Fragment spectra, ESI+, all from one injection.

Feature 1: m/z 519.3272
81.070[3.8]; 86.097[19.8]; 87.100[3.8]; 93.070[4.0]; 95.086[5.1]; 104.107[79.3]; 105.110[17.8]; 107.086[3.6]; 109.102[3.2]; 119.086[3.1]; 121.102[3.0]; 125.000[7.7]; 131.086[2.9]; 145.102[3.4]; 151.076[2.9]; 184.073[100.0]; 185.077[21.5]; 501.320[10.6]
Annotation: Probably LPC 18:3, C26H48NO7P, as [M+H]+. What was isolated is the M+1 isotope of that ion. (p = 0.70). Retention 579 s.

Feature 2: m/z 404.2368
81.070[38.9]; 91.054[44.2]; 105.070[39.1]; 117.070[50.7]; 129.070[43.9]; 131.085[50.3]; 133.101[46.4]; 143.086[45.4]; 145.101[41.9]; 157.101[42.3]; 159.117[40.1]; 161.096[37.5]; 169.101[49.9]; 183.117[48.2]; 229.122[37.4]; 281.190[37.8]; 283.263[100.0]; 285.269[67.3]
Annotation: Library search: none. No confident formula. Low-mass fragments fit 169.101 C13H13+, 159.117 C12H15+, 157.101 C12H13+, 145.101 C11H13+, 143.086 C11H11+, 133.101 C10H13+, 131.085 C10H11+, 129.070 C10H9+, 117.070 C9H9+, 105.070 C8H9+, 91.054 C7H7+, 81.070 C6H9+. Retention 601 s.

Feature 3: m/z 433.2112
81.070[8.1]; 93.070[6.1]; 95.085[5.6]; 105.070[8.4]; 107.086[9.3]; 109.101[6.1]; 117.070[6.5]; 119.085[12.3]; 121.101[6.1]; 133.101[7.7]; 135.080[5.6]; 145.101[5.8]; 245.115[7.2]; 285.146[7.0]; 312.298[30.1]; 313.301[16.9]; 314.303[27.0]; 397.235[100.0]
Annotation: C23H35ClNaO4+; most likely C23H35ClO4 as [M+Na]+. No structure assigned. (p = 0.74). Retention 629 s.
Peak formulas, by exact mass: m/z 81.070 C6H9+ | m/z 93.070 C7H9+ | m/z 95.085 C7H11+ | m/z 105.070 C8H9+ | m/z 107.086 C8H11+ | m/z 109.101 C8H13+ | m/z 117.070 C9H9+ | m/z 119.085 C9H11+ | m/z 121.101 C9H13+ | m/z 133.101 C10H13+ | m/z 135.080 C9H11O+ | m/z 145.101 C11H13+ | m/z 245.115 C13H18NaO3+ | m/z 285.146 C16H22NaO3+ | m/z 397.235 C23H34NaO4+ (HCl lost)

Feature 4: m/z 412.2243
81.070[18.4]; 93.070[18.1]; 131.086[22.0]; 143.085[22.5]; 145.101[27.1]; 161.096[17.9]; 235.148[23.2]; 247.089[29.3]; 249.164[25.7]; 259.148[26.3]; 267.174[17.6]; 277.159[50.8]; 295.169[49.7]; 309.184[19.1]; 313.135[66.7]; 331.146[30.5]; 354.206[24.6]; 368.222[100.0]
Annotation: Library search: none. No confident formula. Low-mass fragments fit 145.101 C11H13+, 143.085 C11H11+, 131.086 C10H11+, 93.070 C7H9+, 81.070 C6H9+. Retention 634 s.

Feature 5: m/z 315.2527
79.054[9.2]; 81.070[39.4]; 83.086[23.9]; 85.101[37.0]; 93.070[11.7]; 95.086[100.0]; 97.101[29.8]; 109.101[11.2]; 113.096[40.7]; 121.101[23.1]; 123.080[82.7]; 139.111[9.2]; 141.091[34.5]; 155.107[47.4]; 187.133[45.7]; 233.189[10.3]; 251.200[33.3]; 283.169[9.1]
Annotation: C18H35O4+; most likely C18H34O4 as [M+H]+. No structure assigned. (p = 0.85). Retention 637 s.
Peak formulas, by exact mass: m/z 79.054 C6H7+ | m/z 81.070 C6H9+ | m/z 83.086 C6H11+ | m/z 85.101 C6H13+ | m/z 93.070 C7H9+ | m/z 95.086 C7H11+ | m/z 97.101 C7H13+ | m/z 109.101 C8H13+ | m/z 113.096 C7H13O+ | m/z 121.101 C9H13+ | m/z 123.080 C8H11O+ | m/z 139.111 C9H15O+ | m/z 141.091 C8H13O2+ | m/z 155.107 C9H15O2+ | m/z 187.133 C10H19O3+ | m/z 233.189 C16H25O+ (C2H10O3 lost) | m/z 251.200 C16H27O2+ (C2H8O2 lost)

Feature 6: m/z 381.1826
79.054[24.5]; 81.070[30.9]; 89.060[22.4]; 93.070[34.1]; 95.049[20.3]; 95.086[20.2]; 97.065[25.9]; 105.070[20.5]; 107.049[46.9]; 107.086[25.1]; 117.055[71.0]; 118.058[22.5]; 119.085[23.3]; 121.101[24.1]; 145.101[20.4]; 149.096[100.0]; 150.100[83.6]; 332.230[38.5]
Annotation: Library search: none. No confident formula. Low-mass fragments fit 149.096 C10H13O+, 145.101 C11H13+, 121.101 C9H13+, 119.085 C9H11+, 117.055 C5H9O3+, 107.086 C8H11+, 107.049 C7H7O+, 105.070 C8H9+, 97.065 C6H9O+, 95.086 C7H11+, 95.049 C6H7O+, 93.070 C7H9+, 89.060 C4H9O2+, 81.070 C6H9+, 79.054 C6H7+. Retention 641 s.

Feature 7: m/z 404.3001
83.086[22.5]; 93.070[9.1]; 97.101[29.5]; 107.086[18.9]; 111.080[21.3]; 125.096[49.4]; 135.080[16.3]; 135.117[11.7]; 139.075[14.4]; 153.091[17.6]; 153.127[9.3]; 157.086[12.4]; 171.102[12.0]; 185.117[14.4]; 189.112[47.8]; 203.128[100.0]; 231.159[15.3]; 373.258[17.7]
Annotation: C21H42NO6+; most likely C21H38O6 as [M+NH4]+. No structure assigned. (p = 0.89). Retention 647 s.
Peak formulas, by exact mass: m/z 83.086 C6H11+ | m/z 93.070 C7H9+ | m/z 97.101 C7H13+ | m/z 107.086 C8H11+ | m/z 111.080 C7H11O+ | m/z 125.096 C8H13O+ | m/z 135.080 C9H11O+ | m/z 135.117 C10H15+ | m/z 139.075 C8H11O2+ | m/z 153.091 C9H13O2+ | m/z 153.127 C10H17O+ | m/z 157.086 C8H13O3+ | m/z 171.102 C9H15O3+ | m/z 185.117 C10H17O3+ | m/z 189.112 C9H17O4+ | m/z 203.128 C10H19O4+ | m/z 231.159 C12H23O4+ | m/z 373.258 C20H37O6+ (CH5N lost)

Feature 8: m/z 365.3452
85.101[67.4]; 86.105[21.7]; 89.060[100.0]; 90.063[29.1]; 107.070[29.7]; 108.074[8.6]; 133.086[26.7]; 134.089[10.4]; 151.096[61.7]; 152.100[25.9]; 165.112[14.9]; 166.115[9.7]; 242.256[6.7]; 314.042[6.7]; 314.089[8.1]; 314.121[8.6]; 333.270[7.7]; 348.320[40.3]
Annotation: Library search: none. No confident formula. Mass differences fit NH3 to 348.320. Low-mass fragments fit 151.096 C6H15O4+, 133.086 C6H13O3+, 107.070 C4H11O3+, 89.060 C4H9O2+, 85.101 C6H13+. Retention 674 s.

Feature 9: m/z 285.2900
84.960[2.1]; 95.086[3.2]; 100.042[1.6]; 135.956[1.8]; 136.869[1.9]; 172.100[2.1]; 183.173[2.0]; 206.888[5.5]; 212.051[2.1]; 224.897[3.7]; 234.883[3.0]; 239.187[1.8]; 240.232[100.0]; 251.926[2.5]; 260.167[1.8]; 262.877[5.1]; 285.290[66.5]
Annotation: C17H37N2O+; most likely C17H36N2O as [M+H]+. No structure assigned. (p = 0.84). Retention 781 s.
Chance of each structure for C17H36N2O [M+H]+: N-[3-(Dimethylamino)propyl]dodecanamide, CCCCCCCCCCCC(=O)NCCCN(C)C: 30% | N-[2-(dimethylamino)ethyl]tridecanamide, CCCCCCCCCCCCC(=O)NCCN(C)C: 4% | other: 66%
Peak formulas, by exact mass: m/z 240.232 C15H30NO+ (C2H7N lost) | m/z 285.290 precursor

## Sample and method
Source given for the study: Ocean Environmental Samples
Acquired on: Q Exactive
Method: Q Exactive LC-MS
Title: 220420 PlumesBlooms EnvMetabOrbi
Tags: Ocean
Repository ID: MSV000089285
